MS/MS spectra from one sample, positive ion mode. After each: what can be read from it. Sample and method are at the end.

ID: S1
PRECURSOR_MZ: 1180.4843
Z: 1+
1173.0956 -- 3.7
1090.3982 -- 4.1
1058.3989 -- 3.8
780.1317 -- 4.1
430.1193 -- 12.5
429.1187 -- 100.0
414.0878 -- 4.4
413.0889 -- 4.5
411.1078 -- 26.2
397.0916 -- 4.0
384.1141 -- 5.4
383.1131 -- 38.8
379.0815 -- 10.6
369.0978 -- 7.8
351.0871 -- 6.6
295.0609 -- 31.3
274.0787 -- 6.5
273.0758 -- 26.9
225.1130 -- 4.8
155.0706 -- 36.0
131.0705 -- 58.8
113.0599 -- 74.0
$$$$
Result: Fragments with one fitting formula: 155.0706 C8H11O3+, 131.0705 C6H11O3+, 113.0599 C6H9O2+. Elutes at 6.6 min.

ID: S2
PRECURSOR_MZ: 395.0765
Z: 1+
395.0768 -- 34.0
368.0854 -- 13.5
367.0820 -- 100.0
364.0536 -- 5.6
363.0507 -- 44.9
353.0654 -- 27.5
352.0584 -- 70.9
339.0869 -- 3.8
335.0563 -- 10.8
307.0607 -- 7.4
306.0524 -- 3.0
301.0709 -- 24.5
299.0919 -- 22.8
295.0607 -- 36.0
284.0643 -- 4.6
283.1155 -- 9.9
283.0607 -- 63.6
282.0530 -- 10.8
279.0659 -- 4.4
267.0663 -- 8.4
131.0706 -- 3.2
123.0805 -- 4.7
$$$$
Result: Ion C21H15O8+, likely [M+H]+ of C21H14O8; structure open. Elutes at 6.6 min.
Annotated peaks: m/z 267.0663 C16H11O4+ | m/z 279.0659 C17H11O4+ | m/z 282.0530 C16H10O5+• | m/z 283.0607 C16H11O5+ | m/z 295.0607 C17H11O5+ | m/z 307.0607 C18H11O5+ | m/z 335.0563 C19H11O6+ | m/z 352.0584 C19H12O7+• | m/z 353.0654 C19H13O7+ | m/z 363.0507 C20H11O7+ | m/z 367.0820 C20H15O7+ | m/z 395.0768 C21H15O8+ precursor

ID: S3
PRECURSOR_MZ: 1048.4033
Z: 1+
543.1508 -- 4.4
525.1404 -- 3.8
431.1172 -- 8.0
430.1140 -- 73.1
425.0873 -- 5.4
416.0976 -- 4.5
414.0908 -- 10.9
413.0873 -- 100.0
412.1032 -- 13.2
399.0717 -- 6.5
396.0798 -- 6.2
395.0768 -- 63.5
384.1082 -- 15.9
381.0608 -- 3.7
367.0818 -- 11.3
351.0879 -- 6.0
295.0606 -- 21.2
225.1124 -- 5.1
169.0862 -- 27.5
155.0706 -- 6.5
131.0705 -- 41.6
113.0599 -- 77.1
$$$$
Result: Best ion formula, uncertain: C50H66NO23+. Likely class: Anthracenes. Elutes at 6.3 min.
Annotated peaks: m/z 113.0599 C6H9O2+ | m/z 131.0705 C6H11O3+ | m/z 155.0706 C8H11O3+ | m/z 169.0862 C9H13O3+ | m/z 225.1124 C12H17O4+ | m/z 295.0606 C17H11O5+ | m/z 351.0879 C20H15O6+ | m/z 367.0818 C20H15O7+ | m/z 384.1082 C20H18NO7+ | m/z 395.0768 C21H15O8+ | m/z 399.0717 C20H15O9+ | m/z 412.1032 C21H18NO8+ | m/z 413.0873 C21H17O9+ | m/z 416.0976 C20H18NO9+ | m/z 425.0873 C22H17O9+ | m/z 430.1140 C21H20NO9+

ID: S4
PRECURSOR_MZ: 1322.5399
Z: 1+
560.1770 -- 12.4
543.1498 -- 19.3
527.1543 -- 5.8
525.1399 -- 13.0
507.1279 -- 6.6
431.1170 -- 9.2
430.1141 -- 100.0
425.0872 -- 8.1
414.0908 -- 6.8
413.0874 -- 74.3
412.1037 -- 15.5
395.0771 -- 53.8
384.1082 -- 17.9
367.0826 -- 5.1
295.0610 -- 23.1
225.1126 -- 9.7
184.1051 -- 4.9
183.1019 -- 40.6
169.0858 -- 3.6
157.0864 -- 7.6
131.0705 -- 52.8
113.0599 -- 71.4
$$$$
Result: Fragments with one fitting formula: 157.0864 C8H13O3+, 131.0705 C6H11O3+, 113.0599 C6H9O2+. Elutes at 6.6 min.

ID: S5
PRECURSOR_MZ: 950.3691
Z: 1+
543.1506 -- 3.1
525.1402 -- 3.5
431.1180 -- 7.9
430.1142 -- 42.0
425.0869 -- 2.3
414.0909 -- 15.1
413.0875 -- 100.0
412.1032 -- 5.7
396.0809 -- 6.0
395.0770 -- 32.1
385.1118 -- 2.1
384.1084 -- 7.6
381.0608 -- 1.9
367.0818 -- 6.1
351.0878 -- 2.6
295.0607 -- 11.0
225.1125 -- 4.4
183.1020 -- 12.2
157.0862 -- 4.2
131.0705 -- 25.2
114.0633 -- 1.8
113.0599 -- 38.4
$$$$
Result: Fragments with one fitting formula: 131.0705 C6H11O3+, 113.0599 C6H9O2+. Elutes at 6.6 min.

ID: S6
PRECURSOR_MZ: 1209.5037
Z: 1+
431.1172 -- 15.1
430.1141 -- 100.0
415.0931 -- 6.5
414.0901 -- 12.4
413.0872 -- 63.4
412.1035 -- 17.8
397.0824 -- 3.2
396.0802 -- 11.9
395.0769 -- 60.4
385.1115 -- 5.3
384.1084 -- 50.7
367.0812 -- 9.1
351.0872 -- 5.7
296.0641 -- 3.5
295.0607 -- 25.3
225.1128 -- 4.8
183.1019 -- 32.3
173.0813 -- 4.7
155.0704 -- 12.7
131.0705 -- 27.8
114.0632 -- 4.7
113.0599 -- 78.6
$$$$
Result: Fragments with one fitting formula: 155.0704 C8H11O3+, 131.0705 C6H11O3+, 113.0599 C6H9O2+. Elutes at 6.5 min.

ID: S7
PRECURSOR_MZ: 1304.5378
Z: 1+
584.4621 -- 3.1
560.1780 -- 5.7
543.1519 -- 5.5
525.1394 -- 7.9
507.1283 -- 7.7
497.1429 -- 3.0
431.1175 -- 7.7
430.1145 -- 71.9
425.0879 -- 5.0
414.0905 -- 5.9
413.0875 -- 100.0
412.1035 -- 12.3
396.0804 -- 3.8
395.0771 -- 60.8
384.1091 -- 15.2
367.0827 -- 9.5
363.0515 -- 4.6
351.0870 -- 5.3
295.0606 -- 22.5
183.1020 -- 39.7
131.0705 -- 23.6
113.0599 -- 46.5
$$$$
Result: Fragments with one fitting formula: 131.0705 C6H11O3+, 113.0599 C6H9O2+. Elutes at 6.6 min.

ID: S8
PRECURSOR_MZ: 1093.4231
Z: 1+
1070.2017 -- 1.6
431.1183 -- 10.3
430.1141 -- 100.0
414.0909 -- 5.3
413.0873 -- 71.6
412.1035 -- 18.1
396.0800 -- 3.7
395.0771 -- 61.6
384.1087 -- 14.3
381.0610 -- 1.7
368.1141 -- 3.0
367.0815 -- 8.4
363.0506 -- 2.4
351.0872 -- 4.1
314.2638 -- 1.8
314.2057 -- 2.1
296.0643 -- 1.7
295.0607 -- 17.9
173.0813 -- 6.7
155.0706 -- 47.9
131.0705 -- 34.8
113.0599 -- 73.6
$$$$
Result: Fragments with one fitting formula: 155.0706 C8H11O3+, 131.0705 C6H11O3+, 113.0599 C6H9O2+. Elutes at 6.5 min.

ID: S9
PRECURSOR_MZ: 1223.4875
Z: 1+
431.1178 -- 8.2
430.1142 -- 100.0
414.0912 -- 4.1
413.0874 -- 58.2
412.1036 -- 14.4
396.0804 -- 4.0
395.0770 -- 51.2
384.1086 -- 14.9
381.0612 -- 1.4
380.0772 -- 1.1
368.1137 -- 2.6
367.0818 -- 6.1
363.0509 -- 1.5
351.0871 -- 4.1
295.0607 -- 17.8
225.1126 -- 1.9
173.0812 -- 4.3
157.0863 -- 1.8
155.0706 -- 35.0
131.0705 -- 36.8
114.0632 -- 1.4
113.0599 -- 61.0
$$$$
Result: Fragments with one fitting formula: 155.0706 C8H11O3+, 131.0705 C6H11O3+, 113.0599 C6H9O2+. Elutes at 6.5 min.

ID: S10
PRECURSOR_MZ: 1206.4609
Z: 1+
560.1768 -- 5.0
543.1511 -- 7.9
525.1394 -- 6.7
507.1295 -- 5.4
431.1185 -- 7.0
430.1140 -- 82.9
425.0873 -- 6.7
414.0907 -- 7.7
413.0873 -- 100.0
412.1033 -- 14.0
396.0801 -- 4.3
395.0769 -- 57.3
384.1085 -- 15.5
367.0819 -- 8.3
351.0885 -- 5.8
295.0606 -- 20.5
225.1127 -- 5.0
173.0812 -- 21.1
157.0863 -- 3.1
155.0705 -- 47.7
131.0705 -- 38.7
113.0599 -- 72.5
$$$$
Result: Fragments with one fitting formula: 155.0705 C8H11O3+, 131.0705 C6H11O3+, 113.0599 C6H9O2+. Elutes at 6.5 min.

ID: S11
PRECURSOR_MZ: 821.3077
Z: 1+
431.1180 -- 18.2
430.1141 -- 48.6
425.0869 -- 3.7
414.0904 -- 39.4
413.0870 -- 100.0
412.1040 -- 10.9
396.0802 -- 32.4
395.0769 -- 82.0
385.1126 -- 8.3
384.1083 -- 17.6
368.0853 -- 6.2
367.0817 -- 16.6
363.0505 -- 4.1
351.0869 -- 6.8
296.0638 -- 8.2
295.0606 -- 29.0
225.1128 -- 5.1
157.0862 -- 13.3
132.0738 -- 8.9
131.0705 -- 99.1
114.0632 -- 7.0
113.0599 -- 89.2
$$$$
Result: Best ion formula, uncertain: C39H50NO18+. The selected precursor is its M+1 isotope peak. Elutes at 6.3 min.

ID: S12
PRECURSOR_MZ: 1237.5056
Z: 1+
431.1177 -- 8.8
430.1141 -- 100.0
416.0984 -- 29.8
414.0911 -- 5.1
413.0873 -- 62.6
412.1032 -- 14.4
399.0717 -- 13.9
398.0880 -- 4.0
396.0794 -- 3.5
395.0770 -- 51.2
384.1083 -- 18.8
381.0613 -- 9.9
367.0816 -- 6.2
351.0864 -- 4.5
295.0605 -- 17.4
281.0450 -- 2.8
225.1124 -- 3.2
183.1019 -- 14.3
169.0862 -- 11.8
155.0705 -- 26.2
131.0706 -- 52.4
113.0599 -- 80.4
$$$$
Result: Fragments with one fitting formula: 155.0705 C8H11O3+, 131.0706 C6H11O3+, 113.0599 C6H9O2+. Elutes at 6.8 min.

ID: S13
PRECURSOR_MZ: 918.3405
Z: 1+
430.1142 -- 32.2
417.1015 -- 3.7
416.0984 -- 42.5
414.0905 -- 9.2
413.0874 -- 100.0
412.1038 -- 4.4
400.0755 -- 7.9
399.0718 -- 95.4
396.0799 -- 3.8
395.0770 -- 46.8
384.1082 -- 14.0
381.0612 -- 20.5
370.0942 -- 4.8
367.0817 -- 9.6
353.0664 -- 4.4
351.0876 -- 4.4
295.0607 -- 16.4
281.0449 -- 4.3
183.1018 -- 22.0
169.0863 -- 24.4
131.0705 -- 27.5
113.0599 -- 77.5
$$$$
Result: Fragments with one fitting formula: 131.0705 C6H11O3+, 113.0599 C6H9O2+. Elutes at 6.3 min.

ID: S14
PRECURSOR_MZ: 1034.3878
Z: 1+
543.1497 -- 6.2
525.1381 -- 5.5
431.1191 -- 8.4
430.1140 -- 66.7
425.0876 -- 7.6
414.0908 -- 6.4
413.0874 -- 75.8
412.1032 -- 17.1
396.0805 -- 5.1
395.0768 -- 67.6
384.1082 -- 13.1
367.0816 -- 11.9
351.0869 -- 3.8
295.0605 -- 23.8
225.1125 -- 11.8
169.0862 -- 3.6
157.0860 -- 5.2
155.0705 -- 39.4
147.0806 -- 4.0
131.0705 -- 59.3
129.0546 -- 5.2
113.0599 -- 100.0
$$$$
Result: Fragments with one fitting formula: 157.0860 C8H13O3+, 155.0705 C8H11O3+, 131.0705 C6H11O3+, 113.0599 C6H9O2+. Elutes at 6.5 min.

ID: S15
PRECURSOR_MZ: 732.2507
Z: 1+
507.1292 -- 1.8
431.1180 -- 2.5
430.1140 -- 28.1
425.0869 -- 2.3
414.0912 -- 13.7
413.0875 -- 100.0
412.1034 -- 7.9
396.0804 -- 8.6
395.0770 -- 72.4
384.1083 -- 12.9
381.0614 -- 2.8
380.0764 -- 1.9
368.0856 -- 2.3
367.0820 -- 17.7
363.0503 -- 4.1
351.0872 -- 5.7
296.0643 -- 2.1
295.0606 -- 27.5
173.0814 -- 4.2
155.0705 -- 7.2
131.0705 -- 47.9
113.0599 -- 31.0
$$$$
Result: Fragments with one fitting formula: 155.0705 C8H11O3+, 131.0705 C6H11O3+, 113.0599 C6H9O2+. Elutes at 6.5 min.

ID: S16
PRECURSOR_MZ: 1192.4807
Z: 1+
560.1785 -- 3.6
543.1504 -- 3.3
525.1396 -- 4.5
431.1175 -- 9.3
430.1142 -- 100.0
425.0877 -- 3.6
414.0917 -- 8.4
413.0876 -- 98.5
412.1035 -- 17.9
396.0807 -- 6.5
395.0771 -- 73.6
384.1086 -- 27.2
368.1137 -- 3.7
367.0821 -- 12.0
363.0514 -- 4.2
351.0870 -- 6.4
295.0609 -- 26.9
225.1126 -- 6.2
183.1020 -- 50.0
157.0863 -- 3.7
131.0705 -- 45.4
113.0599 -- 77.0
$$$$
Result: Fragments with one fitting formula: 131.0705 C6H11O3+, 113.0599 C6H9O2+. Elutes at 6.6 min.

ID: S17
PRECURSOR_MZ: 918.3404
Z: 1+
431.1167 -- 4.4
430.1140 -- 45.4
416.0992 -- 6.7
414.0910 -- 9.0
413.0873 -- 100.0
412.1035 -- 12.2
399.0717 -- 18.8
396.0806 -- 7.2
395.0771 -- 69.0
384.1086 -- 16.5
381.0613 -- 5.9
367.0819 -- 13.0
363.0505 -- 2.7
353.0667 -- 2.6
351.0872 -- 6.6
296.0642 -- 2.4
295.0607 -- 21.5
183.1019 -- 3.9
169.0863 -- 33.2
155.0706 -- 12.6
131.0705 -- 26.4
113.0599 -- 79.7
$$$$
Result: Fragments with one fitting formula: 155.0706 C8H11O3+, 131.0705 C6H11O3+, 113.0599 C6H9O2+. Elutes at 6.8 min.

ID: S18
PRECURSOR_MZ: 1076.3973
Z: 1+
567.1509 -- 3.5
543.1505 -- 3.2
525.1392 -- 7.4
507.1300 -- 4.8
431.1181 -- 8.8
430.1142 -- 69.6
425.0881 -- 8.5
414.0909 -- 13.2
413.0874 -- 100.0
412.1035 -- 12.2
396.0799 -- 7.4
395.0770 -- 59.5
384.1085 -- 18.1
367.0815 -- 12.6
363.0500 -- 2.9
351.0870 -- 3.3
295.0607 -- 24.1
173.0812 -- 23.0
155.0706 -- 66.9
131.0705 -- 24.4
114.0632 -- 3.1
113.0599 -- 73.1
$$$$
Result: Fragments with one fitting formula: 155.0706 C8H11O3+, 131.0705 C6H11O3+, 113.0599 C6H9O2+. Elutes at 6.5 min.

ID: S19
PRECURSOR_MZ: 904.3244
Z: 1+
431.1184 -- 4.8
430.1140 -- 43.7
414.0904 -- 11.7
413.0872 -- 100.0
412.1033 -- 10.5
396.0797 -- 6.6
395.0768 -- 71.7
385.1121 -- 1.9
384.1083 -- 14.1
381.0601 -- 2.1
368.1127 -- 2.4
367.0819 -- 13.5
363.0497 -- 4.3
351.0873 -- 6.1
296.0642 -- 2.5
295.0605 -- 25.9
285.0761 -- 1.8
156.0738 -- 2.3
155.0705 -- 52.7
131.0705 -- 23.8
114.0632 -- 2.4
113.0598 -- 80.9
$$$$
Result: Fragments with one fitting formula: 155.0705 C8H11O3+, 131.0705 C6H11O3+, 113.0598 C6H9O2+. Elutes at 6.5 min.

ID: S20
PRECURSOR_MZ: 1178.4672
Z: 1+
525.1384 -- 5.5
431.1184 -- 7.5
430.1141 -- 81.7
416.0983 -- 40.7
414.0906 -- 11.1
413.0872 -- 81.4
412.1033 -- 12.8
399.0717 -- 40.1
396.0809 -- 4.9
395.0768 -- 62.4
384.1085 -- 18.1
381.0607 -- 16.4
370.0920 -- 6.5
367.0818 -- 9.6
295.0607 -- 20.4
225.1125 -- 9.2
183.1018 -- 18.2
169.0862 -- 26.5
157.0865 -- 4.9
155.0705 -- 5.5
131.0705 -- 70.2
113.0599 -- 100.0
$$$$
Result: Fragments with one fitting formula: 155.0705 C8H11O3+, 131.0705 C6H11O3+, 113.0599 C6H9O2+. Elutes at 6.3 min.

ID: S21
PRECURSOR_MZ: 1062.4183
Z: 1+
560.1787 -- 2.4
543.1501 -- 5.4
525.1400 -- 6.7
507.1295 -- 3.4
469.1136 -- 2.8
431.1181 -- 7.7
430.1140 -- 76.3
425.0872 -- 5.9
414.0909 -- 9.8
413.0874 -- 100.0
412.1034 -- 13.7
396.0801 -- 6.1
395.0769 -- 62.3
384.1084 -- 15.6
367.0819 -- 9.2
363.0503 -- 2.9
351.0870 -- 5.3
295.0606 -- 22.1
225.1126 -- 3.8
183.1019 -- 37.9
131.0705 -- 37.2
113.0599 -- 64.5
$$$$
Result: Fragments with one fitting formula: 131.0705 C6H11O3+, 113.0599 C6H9O2+. Elutes at 6.6 min.

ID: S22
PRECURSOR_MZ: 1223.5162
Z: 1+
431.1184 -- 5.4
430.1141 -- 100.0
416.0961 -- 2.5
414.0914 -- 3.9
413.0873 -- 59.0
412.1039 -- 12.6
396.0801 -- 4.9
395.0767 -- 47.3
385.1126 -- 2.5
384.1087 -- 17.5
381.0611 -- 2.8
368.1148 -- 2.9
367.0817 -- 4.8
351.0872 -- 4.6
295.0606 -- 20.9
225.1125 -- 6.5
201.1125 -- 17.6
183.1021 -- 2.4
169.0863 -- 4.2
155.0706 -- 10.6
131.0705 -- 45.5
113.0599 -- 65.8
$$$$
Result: Fragments with one fitting formula: 155.0706 C8H11O3+, 131.0705 C6H11O3+, 113.0599 C6H9O2+. Elutes at 6.7 min.

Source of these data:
Organism or sample type: Streptomyces sp.
Acquired on: Q Exactive
Study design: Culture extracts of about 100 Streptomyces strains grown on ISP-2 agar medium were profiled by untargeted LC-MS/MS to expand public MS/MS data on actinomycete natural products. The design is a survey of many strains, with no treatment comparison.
This injection: medium: ISP-2 agar; material: culture extract; time: 14 days; extract: methanol; method: C18 reversed phase, positive mode DDA, Q Exactive
Data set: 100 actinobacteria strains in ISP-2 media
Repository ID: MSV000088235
